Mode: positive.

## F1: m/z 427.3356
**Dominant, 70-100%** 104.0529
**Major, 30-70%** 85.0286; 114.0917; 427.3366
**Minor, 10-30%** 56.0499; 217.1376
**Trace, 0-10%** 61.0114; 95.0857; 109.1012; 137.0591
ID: Best ion formula, uncertain: C24H47N2O2S+. Another ion of the same compound would help confirm this. It comes off at 7.3 min.
Peak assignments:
  56.0499 = C3H6N+
  61.0114 = C2H5S+
  85.0286 = C4H5O2+
  95.0857 = C7H11+
  104.0529 = C4H10NS+
  109.1012 = C8H13+
  114.0917 = C6H12NO+
  137.0591 = C8H9O2+
  217.1376 = C10H21N2OS+
  427.3366 = C24H47N2O2S+ precursor

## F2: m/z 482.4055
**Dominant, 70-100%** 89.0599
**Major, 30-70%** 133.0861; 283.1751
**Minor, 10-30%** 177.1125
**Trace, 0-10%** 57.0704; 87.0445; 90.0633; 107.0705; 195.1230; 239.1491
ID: Likely formula C25H52O7 ([M+NH4]+, ion C25H56NO7+). Likely class: Organooxygen compounds. It comes off at 7.4 min.
Possible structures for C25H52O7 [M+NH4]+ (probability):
  CCCCCCCCCCCCCOCCOCCOCCOCCOCCOCCO: 27%
  CCCCCCCCCCCC(C)OCCOCCOCCOCCOCCOCCO (in silico): 8%
  something else: 65%
Peak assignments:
  195.1230 = C8H19O5+
  283.1751 = C12H27O7+ loss of C13H29N

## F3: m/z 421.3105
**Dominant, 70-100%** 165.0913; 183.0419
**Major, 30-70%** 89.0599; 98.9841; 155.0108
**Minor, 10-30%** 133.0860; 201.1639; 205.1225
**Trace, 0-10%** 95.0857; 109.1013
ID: Best ion formula, uncertain: C29H41O2+. This scan alone may not settle the call. Some main peaks are unassigned, so the spectrum may be mixed. It comes off at 7.4 min.

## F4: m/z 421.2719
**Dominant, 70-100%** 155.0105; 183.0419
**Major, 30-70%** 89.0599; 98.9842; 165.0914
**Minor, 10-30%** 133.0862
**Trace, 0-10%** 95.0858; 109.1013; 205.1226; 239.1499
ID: Tentative formulas, best first: C21H42O6P+ 0.78. Top candidate: [M+H]+ of C21H41O6P. Assuming C21H42O6P+: fragments: 205.1226 C13H17O2+, 183.0419 C5H12O5P+, 165.0914 C10H13O2+, 155.0105 C3H8O5P+, 109.1013 C8H13+, 98.9842 H4O4P+, 95.0858 C7H11+. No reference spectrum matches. It comes off at 7.4 min.

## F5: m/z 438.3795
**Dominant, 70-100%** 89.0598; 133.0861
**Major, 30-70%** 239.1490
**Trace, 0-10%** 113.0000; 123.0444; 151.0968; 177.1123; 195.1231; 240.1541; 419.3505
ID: Likely formula C23H48O6 ([M+NH4]+, ion C23H52NO6+). Likely class: Organooxygen compounds. It comes off at 7.4 min.
Possible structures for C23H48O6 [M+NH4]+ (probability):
  2-[2-[2-[2-(2-tridecoxyethoxy)ethoxy]ethoxy]ethoxy]ethanol, CCCCCCCCCCCCCOCCOCCOCCOCCOCCO: 20%
  CCCCCCCCCCCC(C)OCCOCCOCCOCCOCCO (in silico): 11%
  something else: 69%
Peak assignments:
  123.0444 = C7H7O2+
  151.0968 = C6H15O4+
  195.1231 = C8H19O5+
  239.1490 = C10H23O6+ loss of C13H29N

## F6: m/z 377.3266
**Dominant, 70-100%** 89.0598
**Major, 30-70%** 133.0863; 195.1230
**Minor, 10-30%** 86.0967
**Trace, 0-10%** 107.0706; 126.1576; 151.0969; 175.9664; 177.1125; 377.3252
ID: Fragments with one fitting formula: 133.0863 C6H13O3+, 107.0706 C4H11O3+, 89.0598 C4H9O2+, 86.0967 C5H12N+. Commonly read as 133.0863 (polyethylene glycol unit), 89.0598 (polyethylene glycol unit), 86.0967 (leucine or isoleucine immonium), though other structures fit. No formula scored well. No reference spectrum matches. It comes off at 7.4 min.

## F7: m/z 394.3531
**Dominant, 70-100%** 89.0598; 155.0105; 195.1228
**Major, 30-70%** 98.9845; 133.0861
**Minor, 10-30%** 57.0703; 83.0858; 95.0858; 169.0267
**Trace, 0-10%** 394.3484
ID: Best ion formula, uncertain: C21H48NO5+. It comes off at 7.4 min.
Possible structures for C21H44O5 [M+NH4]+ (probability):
  2-[2-[2-(2-tridecoxyethoxy)ethoxy]ethoxy]ethanol, CCCCCCCCCCCCCOCCOCCOCCOCCO: 27%
  2-[2-[2-(2-tridecan-7-yloxyethoxy)ethoxy]ethoxy]ethanol, CCCCCCC(CCCCCC)OCCOCCOCCOCCO: 4%
  CCCCCCCCCCCC(C)OCCOCCOCCOCCO (in silico): 4%
  something else: 65%
Peak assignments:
  57.0703 = C4H9+
  83.0858 = C6H11+
  95.0858 = C7H11+
  195.1228 = C8H19O5+ loss of C13H29N

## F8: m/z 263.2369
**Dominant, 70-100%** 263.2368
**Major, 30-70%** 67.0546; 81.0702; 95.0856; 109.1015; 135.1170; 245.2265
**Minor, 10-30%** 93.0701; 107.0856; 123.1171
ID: The ion is C18H31O+. Likely class: Fatty Acyls. It comes off at 7.4 min.
Peak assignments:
  67.0546 = C5H7+ loss of C13H24O
  81.0702 = C6H9+ loss of C12H22O
  93.0701 = C7H9+ loss of C11H22O
  95.0856 = C7H11+ loss of C11H20O
  107.0856 = C8H11+ loss of C10H20O
  109.1015 = C8H13+ loss of C10H18O
  123.1171 = C9H15+ loss of C9H16O
  135.1170 = C10H15+ loss of C8H16O
  245.2265 = C18H29+ loss of H2O
  263.2368 = C18H31O+ precursor

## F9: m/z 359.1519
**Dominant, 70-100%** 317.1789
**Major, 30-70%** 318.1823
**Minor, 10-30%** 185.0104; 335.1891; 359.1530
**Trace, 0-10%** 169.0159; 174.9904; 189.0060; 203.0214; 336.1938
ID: Reads as metal adduct ion. This scan alone may not settle the call. It comes off at 7.5 min.

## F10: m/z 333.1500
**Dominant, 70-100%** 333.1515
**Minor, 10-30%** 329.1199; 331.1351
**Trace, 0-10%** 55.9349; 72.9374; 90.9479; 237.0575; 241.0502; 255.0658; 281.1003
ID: Reads as iron adduct ion (FeC16H27N3O+). It comes off at 7.5 min.

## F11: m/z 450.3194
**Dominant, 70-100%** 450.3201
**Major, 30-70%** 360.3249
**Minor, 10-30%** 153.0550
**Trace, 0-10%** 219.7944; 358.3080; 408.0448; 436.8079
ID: Best ion formula, uncertain: C24H45NNaO5+. This scan alone may not settle the call. It comes off at 7.5 min.
Peak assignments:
  153.0550 = C8H9O3+
  358.3080 = C22H41NNaO+ loss of C2H4O4
  450.3201 = C24H45NNaO5+ precursor

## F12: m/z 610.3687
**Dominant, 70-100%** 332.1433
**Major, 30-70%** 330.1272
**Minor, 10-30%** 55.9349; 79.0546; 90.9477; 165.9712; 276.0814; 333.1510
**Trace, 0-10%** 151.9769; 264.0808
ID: Fragments with one fitting formula: 79.0546 C6H7+. No formula scored well. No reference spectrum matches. It comes off at 7.5 min.

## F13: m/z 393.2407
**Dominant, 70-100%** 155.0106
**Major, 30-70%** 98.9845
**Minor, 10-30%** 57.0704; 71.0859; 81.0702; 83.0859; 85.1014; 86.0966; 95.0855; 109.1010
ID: Fragments with one fitting formula: 109.1010 C8H13+, 95.0855 C7H11+, 86.0966 C5H12N+, 85.1014 C6H13+, 83.0859 C6H11+, 81.0702 C6H9+, 71.0859 C5H11+, 57.0704 C4H9+. Commonly read as 86.0966 (leucine or isoleucine immonium), though other structures fit. No formula scored well. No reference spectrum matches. It comes off at 7.5 min.

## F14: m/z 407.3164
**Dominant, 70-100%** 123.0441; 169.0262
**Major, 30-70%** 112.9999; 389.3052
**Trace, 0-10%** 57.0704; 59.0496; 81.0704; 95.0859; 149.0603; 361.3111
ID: Likely formula C25H42O4 ([M+H]+, ion C25H43O4+). Some main peaks are unassigned, so the spectrum may be mixed. It comes off at 7.5 min.

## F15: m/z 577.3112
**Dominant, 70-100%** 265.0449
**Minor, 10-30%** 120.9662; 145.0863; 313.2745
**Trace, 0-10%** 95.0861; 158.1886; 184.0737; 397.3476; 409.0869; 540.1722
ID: Best ion formula, uncertain: C26H51NaO10P+. It comes off at 7.5 min.
Peak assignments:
  95.0861 = C7H11+
  145.0863 = C7H13O3+
  265.0449 = C7H15NaO7P+
  313.2745 = C19H37O3+

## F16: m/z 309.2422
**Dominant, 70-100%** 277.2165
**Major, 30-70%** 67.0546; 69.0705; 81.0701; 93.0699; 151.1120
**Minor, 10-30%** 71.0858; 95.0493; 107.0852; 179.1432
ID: Probably FA 18:3;O methyl ester, C19H32O3, as [M+H]+. It comes off at 7.5 min.
Peak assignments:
  67.0546 = C5H7+
  69.0705 = C5H9+
  71.0858 = C5H11+
  81.0701 = C6H9+
  93.0699 = C7H9+
  95.0493 = C6H7O+
  107.0852 = C8H11+
  151.1120 = C10H15O+ loss of C9H18O2
  179.1432 = C12H19O+ loss of C7H14O2
  277.2165 = C18H29O2+ loss of CH4O

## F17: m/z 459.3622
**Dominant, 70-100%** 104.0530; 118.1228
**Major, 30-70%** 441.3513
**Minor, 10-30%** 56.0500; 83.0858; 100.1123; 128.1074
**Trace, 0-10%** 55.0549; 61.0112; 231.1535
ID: Likely formula C25H50N2O3S ([M+H]+, ion C25H51N2O3S+). Likely class: Carboxylic acids and derivatives. It comes off at 7.5 min.
Possible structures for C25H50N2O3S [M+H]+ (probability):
  CCCCCCCCCCCCCC(=O)NC(CCSC)C(=O)NC(CO)CC(C)C (in silico): 10%
  something else: 90%
Peak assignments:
  55.0549 = C4H7+
  56.0500 = C3H6N+
  61.0112 = C2H5S+
  83.0858 = C6H11+
  100.1123 = C6H14N+
  104.0530 = C4H10NS+
  118.1228 = C6H16NO+
  128.1074 = C7H14NO+
  231.1535 = C11H23N2OS+
  441.3513 = C25H49N2O2S+ loss of H2O

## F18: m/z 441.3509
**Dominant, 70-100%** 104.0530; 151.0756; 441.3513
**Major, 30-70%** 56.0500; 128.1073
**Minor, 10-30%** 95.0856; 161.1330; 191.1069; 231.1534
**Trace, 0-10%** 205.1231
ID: Best ion formula, uncertain: C25H49N2O2S+. Another ion of the same compound would help confirm this. It comes off at 7.6 min.
Peak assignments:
  56.0500 = C3H6N+
  95.0856 = C7H11+
  104.0530 = C4H10NS+
  128.1073 = C7H14NO+
  151.0756 = C9H11O2+
  161.1330 = C12H17+
  191.1069 = C12H15O2+
  205.1231 = C13H17O2+
  231.1534 = C11H23N2OS+
  441.3513 = C25H49N2O2S+ precursor

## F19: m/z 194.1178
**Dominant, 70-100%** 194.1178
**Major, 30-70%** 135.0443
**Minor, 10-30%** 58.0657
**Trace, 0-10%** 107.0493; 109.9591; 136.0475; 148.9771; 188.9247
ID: [M]+ of C11H16NO2; best candidate, uncertain: (4-carboxyphenyl)methyl-trimethylazanium, C[N+](C)(C)Cc1ccc(C(=O)O)cc1. It comes off at 7.6 min.
Possible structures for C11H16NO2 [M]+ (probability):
  (4-carboxyphenyl)methyl-trimethylazanium, C[N+](C)(C)Cc1ccc(C(=O)O)cc1: 58%
  (3-carboxyphenyl)methyl-trimethylazanium, C[N+](C)(C)Cc1cccc(C(=O)O)c1: 6%
  something else: 36%
Peak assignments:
  58.0657 = C3H8N+ loss of C8H8O2
  107.0493 = C7H7O+ loss of C4H9NO
  135.0443 = C8H7O2+ loss of C3H9N
  194.1178 = C11H16NO2+ precursor

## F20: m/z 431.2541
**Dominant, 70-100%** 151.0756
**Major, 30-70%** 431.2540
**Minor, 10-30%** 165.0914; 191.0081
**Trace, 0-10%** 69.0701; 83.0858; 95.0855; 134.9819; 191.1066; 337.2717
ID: Best ion formula, uncertain: C24H35N2O5+. This scan alone may not settle the call. It comes off at 7.6 min.
Peak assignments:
  151.0756 = C9H11O2+
  165.0914 = C10H13O2+
  191.1066 = C12H15O2+
  431.2540 = C24H35N2O5+ precursor

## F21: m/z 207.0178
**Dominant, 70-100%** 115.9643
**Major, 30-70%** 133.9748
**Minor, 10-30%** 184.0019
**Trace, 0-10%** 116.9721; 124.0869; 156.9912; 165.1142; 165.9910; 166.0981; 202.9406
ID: Reads as inorganic or metal-containing ion. This scan alone may not settle the call. It comes off at 7.6 min.

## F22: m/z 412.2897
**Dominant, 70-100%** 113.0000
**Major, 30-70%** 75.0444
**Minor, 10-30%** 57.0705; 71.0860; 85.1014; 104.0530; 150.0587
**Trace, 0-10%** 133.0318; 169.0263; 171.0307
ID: Best ion formula, uncertain: C23H42NO3S+. This scan alone may not settle the call. It comes off at 7.6 min.
Peak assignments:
  57.0705 = C4H9+
  71.0860 = C5H11+
  75.0444 = C3H7O2+
  85.1014 = C6H13+
  104.0530 = C4H10NS+
  133.0318 = C5H9O2S+
  150.0587 = C5H12NO2S+

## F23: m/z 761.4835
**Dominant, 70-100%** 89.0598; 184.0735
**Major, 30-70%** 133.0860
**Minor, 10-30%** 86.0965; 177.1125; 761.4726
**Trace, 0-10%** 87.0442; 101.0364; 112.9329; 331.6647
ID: Fragments with one fitting formula: 133.0860 C6H13O3+, 89.0598 C4H9O2+, 87.0442 C4H7O2+, 86.0965 C5H12N+. Commonly read as 133.0860 (polyethylene glycol unit), 89.0598 (polyethylene glycol unit), though other structures fit. No formula scored well. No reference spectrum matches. It comes off at 7.6 min.

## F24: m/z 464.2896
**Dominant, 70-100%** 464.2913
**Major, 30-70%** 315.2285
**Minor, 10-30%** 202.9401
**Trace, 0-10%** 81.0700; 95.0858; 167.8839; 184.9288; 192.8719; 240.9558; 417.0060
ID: Fragments with one fitting formula: 95.0858 C7H11+, 81.0700 C6H9+. No formula scored well. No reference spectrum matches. It comes off at 7.6 min.

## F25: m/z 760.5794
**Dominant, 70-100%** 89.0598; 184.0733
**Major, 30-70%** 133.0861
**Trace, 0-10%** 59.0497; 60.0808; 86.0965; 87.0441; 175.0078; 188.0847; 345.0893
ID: Fragments with one fitting formula: 133.0861 C6H13O3+, 89.0598 C4H9O2+, 86.0965 C5H12N+, 59.0497 C3H7O+. Commonly read as 133.0861 (polyethylene glycol unit), 89.0598 (polyethylene glycol unit), though other structures fit. No formula scored well. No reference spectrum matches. It comes off at 7.6 min.

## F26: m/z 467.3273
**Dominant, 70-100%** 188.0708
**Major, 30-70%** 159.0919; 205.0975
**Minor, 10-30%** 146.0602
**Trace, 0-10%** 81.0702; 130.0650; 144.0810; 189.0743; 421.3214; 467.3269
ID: Tentatively the lipid FA 18:2 amide of tryptophan (C29H42N2O3, [M+H]+). It comes off at 7.6 min.
Peak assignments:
  81.0702 = C6H9+
  130.0650 = C9H8N+
  146.0602 = C9H8NO+
  159.0919 = C10H11N2+
  188.0708 = C11H10NO2+
  205.0975 = C11H13N2O2+
  421.3214 = C28H41N2O+ loss of CH2O2
  467.3269 = C29H43N2O3+ precursor

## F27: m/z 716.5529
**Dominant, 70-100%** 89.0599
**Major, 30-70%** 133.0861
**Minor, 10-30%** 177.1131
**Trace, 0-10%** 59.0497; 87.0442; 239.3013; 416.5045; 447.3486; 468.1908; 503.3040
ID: Likely formula C36H74O12 ([M+NH4]+, ion C36H78NO12+). Likely class: Organooxygen compounds. It comes off at 7.6 min.
Possible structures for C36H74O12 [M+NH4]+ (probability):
  CCCCCCCCCCCCCCOCCOCCOCCOCCOCCOCCOCCOCCOCCOCCOCCO: 46%
  something else: 54%
Peak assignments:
  87.0442 = C4H7O2+
  89.0599 = C4H9O2+
  133.0861 = C6H13O3+
  177.1131 = C8H17O4+

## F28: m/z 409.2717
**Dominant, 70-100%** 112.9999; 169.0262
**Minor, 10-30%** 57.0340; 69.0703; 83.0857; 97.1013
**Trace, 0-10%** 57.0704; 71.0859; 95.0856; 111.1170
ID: Likely formula C20H41O6P ([M+H]+, ion C20H42O6P+). It comes off at 7.7 min.
Possible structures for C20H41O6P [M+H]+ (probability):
  CCCCCCCCCCCCCCCC1OCC(COP(=O)(O)OC)O1 (in silico): 19%
  something else: 81%
Peak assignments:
  57.0340 = C3H5O+
  57.0704 = C4H9+
  69.0703 = C5H9+
  71.0859 = C5H11+
  83.0857 = C6H11+
  95.0856 = C7H11+
  97.1013 = C7H13+
  111.1170 = C8H15+
  112.9999 = CH6O4P+
  169.0262 = C4H10O5P+

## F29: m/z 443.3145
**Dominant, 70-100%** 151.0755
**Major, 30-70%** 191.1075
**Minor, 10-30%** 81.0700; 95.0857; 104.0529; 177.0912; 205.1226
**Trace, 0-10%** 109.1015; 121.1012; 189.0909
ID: Tentatively COc1cc(C)c2c(c1)CCC(C)(CCC=C(C)CCC=C(C)CCCC(C)C(=O)O)O2 or a related isomer (C28H42O4, [M+H]+). Likely class: Prenol lipids. It comes off at 7.7 min.
Possible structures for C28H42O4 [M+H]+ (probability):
  CC(=CCCC1(C)CCc2c(C)c(O)cc(C)c2O1)CCC=C(C)CCCC(C)C(=O)O: 14%
  CC(=CCCC1(C)CCc2cc(O)c(C)c(C)c2O1)CCC=C(C)CCCC(C)C(=O)O (in silico): 10%
  COC(=O)C(C)CCCC(C)=CCCC(C)=CCCC1(C)CCc2cc(O)cc(C)c2O1: 8%
  COc1cc(C)c2c(c1)CCC(C)(CCC=C(C)CCC=C(C)CCCC(C)C(=O)O)O2: 7%
  something else: 61%
Peak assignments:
  81.0700 = C6H9+
  95.0857 = C7H11+
  109.1015 = C8H13+
  121.1012 = C9H13+
  151.0755 = C9H11O2+
  177.0912 = C11H13O2+
  189.0909 = C12H13O2+
  191.1075 = C12H15O2+
  205.1226 = C13H17O2+

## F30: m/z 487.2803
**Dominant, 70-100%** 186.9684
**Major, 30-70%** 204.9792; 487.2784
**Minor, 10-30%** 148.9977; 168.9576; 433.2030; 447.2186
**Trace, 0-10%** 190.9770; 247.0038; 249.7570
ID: Best ion formula, uncertain: C23H45NaO7P+. This scan alone may not settle the call. Some main peaks are unassigned, so the spectrum may be mixed. It comes off at 7.7 min.

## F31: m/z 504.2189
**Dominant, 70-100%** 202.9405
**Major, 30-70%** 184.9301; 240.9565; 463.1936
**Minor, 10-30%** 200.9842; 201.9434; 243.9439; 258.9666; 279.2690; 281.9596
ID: No formula scored well. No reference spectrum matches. It comes off at 7.7 min.

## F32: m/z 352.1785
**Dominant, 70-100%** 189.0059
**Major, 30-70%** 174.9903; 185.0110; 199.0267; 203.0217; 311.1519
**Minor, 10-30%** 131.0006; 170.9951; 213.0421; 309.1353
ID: Reads as metal adduct ion. It comes off at 7.7 min.

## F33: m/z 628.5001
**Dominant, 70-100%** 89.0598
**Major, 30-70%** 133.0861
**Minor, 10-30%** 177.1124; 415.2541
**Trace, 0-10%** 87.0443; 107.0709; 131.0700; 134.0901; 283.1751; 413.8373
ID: Tentatively CCCCCCCCCCCCCCOCCOCCOCCOCCOCCOCCOCCOCCOCCO or a related isomer (C32H66O10, [M+NH4]+). Likely class: Organooxygen compounds. It comes off at 7.7 min.
Possible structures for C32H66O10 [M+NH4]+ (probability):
  CCCCCCCCCCCCCCOCCOCCOCCOCCOCCOCCOCCOCCOCCO: 66%
  something else: 34%
Peak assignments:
  87.0443 = C4H7O2+
  89.0598 = C4H9O2+
  133.0861 = C6H13O3+
  177.1124 = C8H17O4+
  415.2541 = C18H39O10+

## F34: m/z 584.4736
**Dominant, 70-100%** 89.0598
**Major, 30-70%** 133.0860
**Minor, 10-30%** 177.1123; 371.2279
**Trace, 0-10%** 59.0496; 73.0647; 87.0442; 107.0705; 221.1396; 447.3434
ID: Tentatively CCCCCCCCCCCCCCOCCOCCOCCOCCOCCOCCOCCOCCO or a related isomer (C30H62O9, [M+NH4]+). Likely class: Organooxygen compounds. It comes off at 7.7 min.
Possible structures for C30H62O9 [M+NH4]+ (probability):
  CCCCCCCCCCCCCCOCCOCCOCCOCCOCCOCCOCCOCCO: 60%
  something else: 40%
Peak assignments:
  89.0598 = C4H9O2+
  133.0860 = C6H13O3+
  177.1123 = C8H17O4+
  371.2279 = C16H35O9+

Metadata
Organism or sample type: Mus musculus
MS platform: Q Exactive
Extract: methanol-water (1:1)
Material: colon
Method: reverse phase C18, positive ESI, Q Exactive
Title: ABX 3D Mouse Plates 1-16
Keywords: 3DMouse
Repository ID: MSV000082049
